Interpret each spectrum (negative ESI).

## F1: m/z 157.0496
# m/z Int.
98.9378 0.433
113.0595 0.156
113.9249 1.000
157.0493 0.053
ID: Reads as inorganic or metal-containing ion. The spectrum may be mixed. Retention 13.3 min. Energy setting: 21.5.

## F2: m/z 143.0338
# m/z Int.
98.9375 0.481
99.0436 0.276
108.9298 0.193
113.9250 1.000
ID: Reads as inorganic or metal-containing ion. The spectrum may be mixed. Retention 13.3 min. Energy setting: 21.5.

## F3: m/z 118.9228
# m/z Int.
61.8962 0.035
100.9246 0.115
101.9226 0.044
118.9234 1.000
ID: Reads as inorganic or metal-containing ion. This scan alone may not settle the call. The spectrum may be mixed. Retention 13.3 min. Energy setting: 21.5.

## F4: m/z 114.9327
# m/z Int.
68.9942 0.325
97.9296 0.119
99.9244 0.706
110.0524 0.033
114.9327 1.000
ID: Reads as inorganic or metal-containing ion. This scan alone may not settle the call. Retention 13.3 min. Energy setting: 21.5.

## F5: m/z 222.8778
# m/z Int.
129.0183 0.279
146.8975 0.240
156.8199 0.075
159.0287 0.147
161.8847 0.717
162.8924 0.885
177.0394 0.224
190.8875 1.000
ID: Reads as inorganic or metal-containing ion. Retention 13.3 min. Energy setting: 21.5.

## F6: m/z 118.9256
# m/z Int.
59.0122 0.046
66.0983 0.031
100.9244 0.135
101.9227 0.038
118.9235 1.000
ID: Reads as inorganic or metal-containing ion. This scan alone may not settle the call. The spectrum may be mixed. Retention 13.3 min. Energy setting: 21.5.

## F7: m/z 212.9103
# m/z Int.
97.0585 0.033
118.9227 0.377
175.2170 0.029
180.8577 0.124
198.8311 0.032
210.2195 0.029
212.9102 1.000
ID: Reads as inorganic or metal-containing ion. Retention 13.4 min. Energy setting: 21.5.

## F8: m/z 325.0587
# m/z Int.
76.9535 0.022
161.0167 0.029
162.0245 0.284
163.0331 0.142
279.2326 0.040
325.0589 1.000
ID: Ion formula probably C16H13N4S2-. This scan alone may not settle the call. Retention 13.4 min. Energy setting: 21.5.

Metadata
Organism: Solanum lycopersicum
Instrument: Thermo Q Exactive Plus Orbitrap
Preparation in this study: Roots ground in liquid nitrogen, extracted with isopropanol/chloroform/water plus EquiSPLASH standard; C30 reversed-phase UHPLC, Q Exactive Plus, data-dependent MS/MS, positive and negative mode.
Method: C30 reversed phase, negative mode
Extract: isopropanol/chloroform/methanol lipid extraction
Strain: Moneymaker
Material: roots
Treatment: control (no waterlogging)
Project: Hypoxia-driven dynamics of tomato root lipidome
